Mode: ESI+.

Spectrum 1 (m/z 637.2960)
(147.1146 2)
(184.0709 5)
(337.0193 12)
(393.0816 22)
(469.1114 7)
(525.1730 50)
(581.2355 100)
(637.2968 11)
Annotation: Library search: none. Formula candidates: C34H46NaO10+ 0.10. Precursor loses C4H8 to 581.2355. Eluted at 2082 s.

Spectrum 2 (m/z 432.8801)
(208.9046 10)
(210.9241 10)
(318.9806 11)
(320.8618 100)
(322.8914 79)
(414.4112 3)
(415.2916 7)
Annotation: Reads as inorganic or metal-containing ion. A better scan would help confirm this. Eluted at 1995 s.

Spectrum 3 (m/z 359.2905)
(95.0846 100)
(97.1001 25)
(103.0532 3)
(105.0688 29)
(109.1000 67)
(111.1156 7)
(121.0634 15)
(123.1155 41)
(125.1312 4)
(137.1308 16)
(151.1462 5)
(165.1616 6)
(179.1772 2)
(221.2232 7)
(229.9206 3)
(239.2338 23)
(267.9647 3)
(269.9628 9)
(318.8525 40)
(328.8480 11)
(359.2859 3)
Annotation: Tentative composition C22H40NaO2+. Another ion of the same compound would help confirm this. Eluted at 2133 s.

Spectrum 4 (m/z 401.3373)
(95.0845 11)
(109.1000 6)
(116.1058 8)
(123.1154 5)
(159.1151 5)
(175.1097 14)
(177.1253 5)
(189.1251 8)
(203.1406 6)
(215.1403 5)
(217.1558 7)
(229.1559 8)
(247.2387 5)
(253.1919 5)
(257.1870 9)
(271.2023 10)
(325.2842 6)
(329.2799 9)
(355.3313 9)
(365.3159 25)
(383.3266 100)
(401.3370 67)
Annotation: Tentative composition C22H45N2O4+. The call may need more than this one scan. Eluted at 2120 s.
Assigned peaks: 95.0845 = C7H11+ | 217.1558 = C10H21N2O3+ loss of C12H24O | 229.1559 = C11H21N2O3+ loss of C11H24O | 247.2387 = C13H31N2O2+ loss of C9H14O2 | 257.1870 = C13H25N2O3+ loss of C9H20O | 271.2023 = C14H27N2O3+ loss of C8H18O | 325.2842 = C19H37N2O2+ loss of C3H8O2 | 329.2799 = C18H37N2O3+ loss of C4H8O | 355.3313 = C21H43N2O2+ loss of CH2O2 | 365.3159 = C22H41N2O2+ loss of 2 H2O | 383.3266 = C22H43N2O3+ loss of H2O | 401.3370 = C22H45N2O4+ (precursor)
Structure candidates for C22H44N2O4 [M+H]+, most likely first: CCCCCCCCCCCCCCCC(=O)NCCN(CCO)CC(=O)O: 0.29 | other: 0.71

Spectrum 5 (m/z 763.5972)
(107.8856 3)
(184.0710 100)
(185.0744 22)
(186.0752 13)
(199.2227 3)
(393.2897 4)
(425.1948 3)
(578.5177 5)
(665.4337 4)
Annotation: Composition C41H84N2O8P+; not identified further. A better scan would help confirm this. Eluted at 2048 s.

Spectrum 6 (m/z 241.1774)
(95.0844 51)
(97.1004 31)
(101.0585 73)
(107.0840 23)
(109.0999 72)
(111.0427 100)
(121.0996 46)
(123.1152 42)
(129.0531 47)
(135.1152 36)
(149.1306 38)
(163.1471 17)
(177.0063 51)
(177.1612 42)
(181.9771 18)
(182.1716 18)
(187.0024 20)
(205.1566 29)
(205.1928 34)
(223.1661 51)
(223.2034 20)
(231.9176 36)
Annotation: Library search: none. Formula: undetermined. Precursor loses H2O to 223.1661, 2 H2O to 205.1566, CH2O2 + H2O to 177.1612. Fragments with one fitting formula: 97.1004 C7H13+. Eluted at 2051 s.

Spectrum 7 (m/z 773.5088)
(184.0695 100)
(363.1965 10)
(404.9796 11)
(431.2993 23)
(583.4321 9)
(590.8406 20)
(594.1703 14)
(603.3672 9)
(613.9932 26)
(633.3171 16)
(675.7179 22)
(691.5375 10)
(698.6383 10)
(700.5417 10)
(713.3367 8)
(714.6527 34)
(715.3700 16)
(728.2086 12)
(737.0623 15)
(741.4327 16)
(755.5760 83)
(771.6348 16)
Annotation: A weak lead: PS 34:4, C40H70NO10P, [M+NH4]+. Eluted at 2211 s.

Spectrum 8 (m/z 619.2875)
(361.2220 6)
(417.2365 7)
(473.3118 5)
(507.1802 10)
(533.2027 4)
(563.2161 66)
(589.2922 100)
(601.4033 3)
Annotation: Tentative composition C32H39N6O7+. Eluted at 2058 s.

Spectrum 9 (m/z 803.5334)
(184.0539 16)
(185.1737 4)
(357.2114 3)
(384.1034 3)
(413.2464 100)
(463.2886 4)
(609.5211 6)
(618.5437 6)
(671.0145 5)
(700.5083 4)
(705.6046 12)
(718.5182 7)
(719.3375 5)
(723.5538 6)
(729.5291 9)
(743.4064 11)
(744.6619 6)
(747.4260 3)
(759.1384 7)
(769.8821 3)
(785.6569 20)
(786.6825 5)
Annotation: A weak lead: PE 40:9, C45H72NO8P, [M+NH4]+. A better scan would help confirm this. Eluted at 1982 s.
Assigned peaks: 618.5437 = C39H72NO4+ loss of C6H4NO4P | 718.5182 = C42H73NO6P+ loss of C3H3NO2

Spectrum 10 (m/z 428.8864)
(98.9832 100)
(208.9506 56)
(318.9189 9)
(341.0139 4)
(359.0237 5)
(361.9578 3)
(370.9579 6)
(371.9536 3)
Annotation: Reads as inorganic or metal-containing ion. Eluted at 2170 s.

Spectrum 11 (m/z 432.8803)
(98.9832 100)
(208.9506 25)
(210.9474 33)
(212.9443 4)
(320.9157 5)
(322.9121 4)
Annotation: Reads as inorganic or metal-containing ion. Eluted at 2127 s.

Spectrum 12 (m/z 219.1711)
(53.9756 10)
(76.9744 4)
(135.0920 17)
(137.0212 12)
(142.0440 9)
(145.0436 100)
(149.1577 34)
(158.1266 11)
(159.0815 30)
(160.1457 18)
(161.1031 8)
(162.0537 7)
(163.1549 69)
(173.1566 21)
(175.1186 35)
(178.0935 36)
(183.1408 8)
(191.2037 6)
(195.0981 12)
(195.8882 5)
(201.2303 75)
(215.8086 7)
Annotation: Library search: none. Formula: undetermined. Eluted at 2105 s.

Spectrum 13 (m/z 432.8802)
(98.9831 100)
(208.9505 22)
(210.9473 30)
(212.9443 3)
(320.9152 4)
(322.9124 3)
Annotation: Reads as inorganic or metal-containing ion. Eluted at 2192 s.

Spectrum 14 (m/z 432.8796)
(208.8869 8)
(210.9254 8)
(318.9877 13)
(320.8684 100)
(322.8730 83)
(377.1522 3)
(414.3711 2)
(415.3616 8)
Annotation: Reads as inorganic or metal-containing ion. Eluted at 2067 s.

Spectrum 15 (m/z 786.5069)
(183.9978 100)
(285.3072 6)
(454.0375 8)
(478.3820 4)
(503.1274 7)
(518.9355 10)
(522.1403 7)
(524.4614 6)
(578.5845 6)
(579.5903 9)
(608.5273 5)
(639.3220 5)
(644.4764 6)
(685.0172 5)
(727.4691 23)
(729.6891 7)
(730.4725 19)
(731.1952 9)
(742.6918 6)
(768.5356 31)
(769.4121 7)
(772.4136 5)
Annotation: Tentative composition C45H73NO8P+. Another ion of the same compound would help confirm this. Some main peaks are unassigned, so the spectrum may be mixed. Eluted at 1962 s.

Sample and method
Organism or sample type: Homo sapiens
MS platform: LTQ Orbitrap Velos
Extract: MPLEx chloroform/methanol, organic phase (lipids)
Material: cultured lung cells, lipid extract
Time: 36 h
Strain: Calu-3
Method: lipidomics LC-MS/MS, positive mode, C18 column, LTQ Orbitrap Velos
Treatment: pandemic H1N1 influenza virus (Cal04)
Data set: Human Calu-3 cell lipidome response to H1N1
Tags: omics, lipidomics, H7N9
MassIVE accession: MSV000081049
